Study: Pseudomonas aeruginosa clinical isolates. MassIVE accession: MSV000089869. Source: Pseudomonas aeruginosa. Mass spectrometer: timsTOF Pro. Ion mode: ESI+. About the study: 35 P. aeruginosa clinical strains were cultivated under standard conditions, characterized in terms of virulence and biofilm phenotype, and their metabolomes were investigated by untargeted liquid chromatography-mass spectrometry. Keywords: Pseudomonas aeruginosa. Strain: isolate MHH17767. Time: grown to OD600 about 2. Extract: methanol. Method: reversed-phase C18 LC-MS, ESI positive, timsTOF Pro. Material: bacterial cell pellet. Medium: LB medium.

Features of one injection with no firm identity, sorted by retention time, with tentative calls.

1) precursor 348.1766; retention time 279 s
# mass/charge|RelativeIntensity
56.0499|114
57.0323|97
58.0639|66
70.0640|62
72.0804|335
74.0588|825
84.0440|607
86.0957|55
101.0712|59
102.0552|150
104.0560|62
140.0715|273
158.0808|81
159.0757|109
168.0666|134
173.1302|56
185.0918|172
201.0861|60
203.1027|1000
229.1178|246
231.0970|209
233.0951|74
[M+H]+ of C14H25N3O7; a weak lead is Thr-Glu-Val, CC(C)C(NC(=O)C(CCC(=O)O)NC(=O)C(N)C(C)O)C(=O)O or something close to it. Class: Carboxylic acids and derivatives.
Peak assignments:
- 56.0499 C3H6N+
- 72.0804 C4H10N+
- 84.0440 C4H6NO+
- 86.0957 C5H12N+
- 101.0712 C4H9N2O+
- 102.0552 C4H8NO2+
- 140.0715 C7H10NO2+
- 158.0808 C7H12NO3+
- 159.0757 C6H11N2O3+
- 168.0666 C8H10NO3+
- 185.0918 C8H13N2O3+
- 201.0861 C8H13N2O4+
- 203.1027 C8H15N2O4+
- 229.1178 C10H17N2O4+
- 231.0970 C9H15N2O5+
Chance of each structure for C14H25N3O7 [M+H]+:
- Thr-Glu-Val, CC(C)C(NC(=O)C(CCC(=O)O)NC(=O)C(N)C(C)O)C(=O)O 0.38
- something else 0.62

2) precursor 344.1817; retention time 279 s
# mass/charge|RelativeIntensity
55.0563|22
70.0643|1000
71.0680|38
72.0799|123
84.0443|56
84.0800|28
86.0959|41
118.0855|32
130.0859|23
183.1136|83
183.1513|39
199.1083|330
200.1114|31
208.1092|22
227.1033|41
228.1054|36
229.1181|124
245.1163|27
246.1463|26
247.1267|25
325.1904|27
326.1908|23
[M+H]+ of C15H25N3O6; a weak lead is Pro-Glu-Val, CC(C)C(NC(=O)C(CCC(=O)O)NC(=O)C1CCCN1)C(=O)O or something close to it.
Peak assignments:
- 70.0643 C4H8N+
- 72.0799 C4H10N+
- 84.0443 C4H6NO+
- 86.0959 C5H12N+
- 183.1136 C9H15N2O2+
- 199.1083 C9H15N2O3+
- 227.1033 C10H15N2O4+
- 229.1181 C10H17N2O4+
Chance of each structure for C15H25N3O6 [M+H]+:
- Pro-Glu-Val, CC(C)C(NC(=O)C(CCC(=O)O)NC(=O)C1CCCN1)C(=O)O 0.43
- something else 0.57

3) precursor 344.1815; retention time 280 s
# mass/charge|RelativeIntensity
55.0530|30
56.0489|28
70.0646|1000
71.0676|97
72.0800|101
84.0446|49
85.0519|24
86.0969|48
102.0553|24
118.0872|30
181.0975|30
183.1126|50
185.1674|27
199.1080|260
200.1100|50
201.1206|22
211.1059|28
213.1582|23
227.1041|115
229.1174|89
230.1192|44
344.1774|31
[M+H]+ of C15H25N3O6; a weak lead is Pro-Glu-Val, CC(C)C(NC(=O)C(CCC(=O)O)NC(=O)C1CCCN1)C(=O)O or something close to it.
Peak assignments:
- 70.0646 C4H8N+
- 72.0800 C4H10N+
- 84.0446 C4H6NO+
- 86.0969 C5H12N+
- 183.1126 C9H15N2O2+
- 199.1080 C9H15N2O3+
- 227.1041 C10H15N2O4+
- 229.1174 C10H17N2O4+
Chance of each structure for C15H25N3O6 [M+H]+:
- Pro-Glu-Val, CC(C)C(NC(=O)C(CCC(=O)O)NC(=O)C1CCCN1)C(=O)O 0.43
- something else 0.57

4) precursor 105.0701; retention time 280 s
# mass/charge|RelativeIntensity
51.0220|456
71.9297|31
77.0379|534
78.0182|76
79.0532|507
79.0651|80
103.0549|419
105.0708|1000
The ion is C8H9+.

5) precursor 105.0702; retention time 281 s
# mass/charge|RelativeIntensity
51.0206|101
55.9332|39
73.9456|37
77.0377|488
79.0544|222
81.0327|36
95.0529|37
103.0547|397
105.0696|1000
The ion is C8H9+. A better scan would help confirm this.
Peak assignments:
- 77.0377 C6H5+ loss of C2H4
- 79.0544 C6H7+ loss of C2H2
- 105.0696 C8H9+ (precursor)

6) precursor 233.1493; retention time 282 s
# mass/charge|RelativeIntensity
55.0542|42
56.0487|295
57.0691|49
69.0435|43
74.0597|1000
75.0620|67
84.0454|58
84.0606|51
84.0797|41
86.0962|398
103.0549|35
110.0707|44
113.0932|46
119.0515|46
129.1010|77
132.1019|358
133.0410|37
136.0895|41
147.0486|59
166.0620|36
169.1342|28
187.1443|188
C10H21N2O4+; most likely C10H20N2O4 as [M+H]+. No structure assigned. Class: Carboxylic acids and derivatives.
Peak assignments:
- 55.0542 C4H7+
- 56.0487 C3H6N+
- 57.0691 C4H9+
- 74.0597 C3H8NO+
- 84.0454 C4H6NO+
- 86.0962 C5H12N+
- 132.1019 C6H14NO2+
- 187.1443 C9H19N2O2+ loss of CH2O2
Chance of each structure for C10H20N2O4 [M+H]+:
- Threonylleucine, CC(C)CC(NC(=O)C(N)C(C)O)C(=O)O 0.30
- Thr-Ile, CCC(C)C(NC(=O)C(N)C(C)O)C(=O)O 0.10
- something else 0.60

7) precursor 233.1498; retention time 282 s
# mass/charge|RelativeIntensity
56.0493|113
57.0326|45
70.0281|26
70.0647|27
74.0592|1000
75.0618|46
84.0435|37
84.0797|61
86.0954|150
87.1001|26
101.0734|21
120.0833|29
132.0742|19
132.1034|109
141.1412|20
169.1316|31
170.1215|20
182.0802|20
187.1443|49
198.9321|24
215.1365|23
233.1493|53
C10H21N2O4+; most likely C10H20N2O4 as [M+H]+. No structure assigned. Class: Carboxylic acids and derivatives. A better scan would help confirm this.
Peak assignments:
- 56.0493 C3H6N+
- 57.0326 C3H5O+
- 74.0592 C3H8NO+
- 187.1443 C9H19N2O2+ loss of CH2O2
- 233.1493 C10H21N2O4+ (precursor)

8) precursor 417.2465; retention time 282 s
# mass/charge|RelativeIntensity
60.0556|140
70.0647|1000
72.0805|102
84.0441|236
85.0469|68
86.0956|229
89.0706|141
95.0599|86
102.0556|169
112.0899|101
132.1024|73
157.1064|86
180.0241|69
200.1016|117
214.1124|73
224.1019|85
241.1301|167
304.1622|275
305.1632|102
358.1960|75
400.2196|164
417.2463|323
C17H33N6O6+; most likely C17H32N6O6 as [M+H]+. No structure assigned.
Peak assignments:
- 70.0647 C4H8N+
- 72.0805 C4H10N+
- 84.0441 C4H6NO+
- 86.0956 C5H12N+
- 89.0706 C3H9N2O+
- 95.0599 C5H7N2+
- 102.0556 C4H8NO2+
- 132.1024 C6H14NO2+
- 200.1016 C6H12N6O2+•
- 241.1301 C10H17N4O3+
- 304.1622 C11H22N5O5+
- 400.2196 C17H30N5O6+ loss of NH3
- 417.2463 C17H33N6O6+ (precursor)
Chance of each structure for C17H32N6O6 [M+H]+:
- Arg-Glu-Ile, CCC(C)C(NC(=O)C(CCC(=O)O)NC(=O)C(N)CCCN=C(N)N)C(=O)O 0.15
- Glu-Arg-Ile, CCC(C)C(NC(=O)C(CCCN=C(N)N)NC(=O)C(N)CCC(=O)O)C(=O)O 0.08
- Glu-Arg-Leu, CC(C)CC(NC(=O)C(CCCN=C(N)N)NC(=O)C(N)CCC(=O)O)C(=O)O 0.05
- Arg-Glu-Leu, CC(C)CC(NC(=O)C(CCC(=O)O)NC(=O)C(N)CCCN=C(N)N)C(=O)O 0.04
- something else 0.68

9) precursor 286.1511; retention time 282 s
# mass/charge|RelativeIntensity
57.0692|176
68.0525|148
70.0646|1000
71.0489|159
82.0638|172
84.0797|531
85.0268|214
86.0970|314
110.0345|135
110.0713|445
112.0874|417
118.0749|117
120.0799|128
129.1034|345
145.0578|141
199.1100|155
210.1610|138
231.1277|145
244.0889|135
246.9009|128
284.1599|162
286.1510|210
Small ions: 120.0799 C8H10N+, 110.0713 C5H8N3+, 110.0345 C4H4N3O+, 86.0970 C5H12N+, 70.0646 C4H8N+, 57.0692 C4H9+. No confident formula. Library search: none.

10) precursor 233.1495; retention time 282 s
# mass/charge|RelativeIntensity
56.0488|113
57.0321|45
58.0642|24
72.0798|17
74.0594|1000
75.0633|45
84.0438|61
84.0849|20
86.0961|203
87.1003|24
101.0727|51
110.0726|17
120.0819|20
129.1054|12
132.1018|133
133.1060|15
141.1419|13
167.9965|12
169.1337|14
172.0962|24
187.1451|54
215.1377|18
C10H21N2O4+; most likely C10H20N2O4 as [M+H]+. No structure assigned. Class: Carboxylic acids and derivatives.
Peak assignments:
- 56.0488 C3H6N+
- 74.0594 C3H8NO+
- 84.0438 C4H6NO+
- 86.0961 C5H12N+
- 132.1018 C6H14NO2+
- 187.1451 C9H19N2O2+ loss of CH2O2
Chance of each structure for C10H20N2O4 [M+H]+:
- Threonylleucine, CC(C)CC(NC(=O)C(N)C(C)O)C(=O)O 0.30
- Thr-Ile, CCC(C)C(NC(=O)C(N)C(C)O)C(=O)O 0.10
- something else 0.60

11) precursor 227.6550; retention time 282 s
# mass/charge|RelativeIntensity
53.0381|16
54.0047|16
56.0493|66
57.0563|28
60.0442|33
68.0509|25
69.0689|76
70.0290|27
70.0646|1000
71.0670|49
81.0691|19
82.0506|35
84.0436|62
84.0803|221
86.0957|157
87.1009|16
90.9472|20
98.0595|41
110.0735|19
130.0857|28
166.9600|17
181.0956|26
No confident formula. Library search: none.

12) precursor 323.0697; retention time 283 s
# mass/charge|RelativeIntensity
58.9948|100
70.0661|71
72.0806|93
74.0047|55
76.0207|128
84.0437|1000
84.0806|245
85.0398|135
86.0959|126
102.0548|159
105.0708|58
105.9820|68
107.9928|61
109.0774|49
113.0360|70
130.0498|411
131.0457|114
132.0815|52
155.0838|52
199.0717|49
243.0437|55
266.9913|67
Small ions: 132.0815 C9H10N+, 130.0498 C5H8NO3+, 105.0708 C8H9+, 102.0548 C4H8NO2+, 86.0959 C5H12N+, 85.0398 C3H5N2O+, 84.0806 C5H10N+, 84.0437 C4H6NO+, 72.0806 C4H10N+, 70.0661 C4H8N+. Ranked ion formulas (unconfirmed): C14H15N2O5S+, score 0.43. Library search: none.

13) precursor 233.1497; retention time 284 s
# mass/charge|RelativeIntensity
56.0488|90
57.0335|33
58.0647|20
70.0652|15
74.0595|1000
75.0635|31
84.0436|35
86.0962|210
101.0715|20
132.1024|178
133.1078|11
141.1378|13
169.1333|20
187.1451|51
C10H21N2O4+; most likely C10H20N2O4 as [M+H]+. No structure assigned. Class: Carboxylic acids and derivatives.
Peak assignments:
- 56.0488 C3H6N+
- 74.0595 C3H8NO+
- 86.0962 C5H12N+
- 132.1024 C6H14NO2+
- 187.1451 C9H19N2O2+ loss of CH2O2
Chance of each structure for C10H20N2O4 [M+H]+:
- Threonylleucine, CC(C)CC(NC(=O)C(N)C(C)O)C(=O)O 0.30
- Thr-Ile, CCC(C)C(NC(=O)C(N)C(C)O)C(=O)O 0.10
- something else 0.60

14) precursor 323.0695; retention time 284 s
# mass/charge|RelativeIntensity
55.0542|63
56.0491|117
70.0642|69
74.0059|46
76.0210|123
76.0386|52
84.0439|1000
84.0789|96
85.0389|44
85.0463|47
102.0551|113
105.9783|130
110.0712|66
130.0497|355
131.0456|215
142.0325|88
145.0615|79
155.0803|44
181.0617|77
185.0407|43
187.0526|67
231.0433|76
Small ions: 130.0497 C5H8NO3+, 110.0712 C5H8N3+, 102.0551 C4H8NO2+, 84.0439 C4H6NO+, 76.0386 C2H6NO2+, 56.0491 C3H6N+, 55.0542 C4H7+. Ranked ion formulas (unconfirmed): C14H15N2O5S+, score 0.34. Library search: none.

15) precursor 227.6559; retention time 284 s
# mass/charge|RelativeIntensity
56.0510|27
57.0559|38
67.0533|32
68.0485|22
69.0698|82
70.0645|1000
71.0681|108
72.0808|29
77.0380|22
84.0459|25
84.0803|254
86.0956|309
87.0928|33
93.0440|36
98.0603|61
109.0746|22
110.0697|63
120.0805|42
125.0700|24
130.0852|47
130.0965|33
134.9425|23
No confident formula. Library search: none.
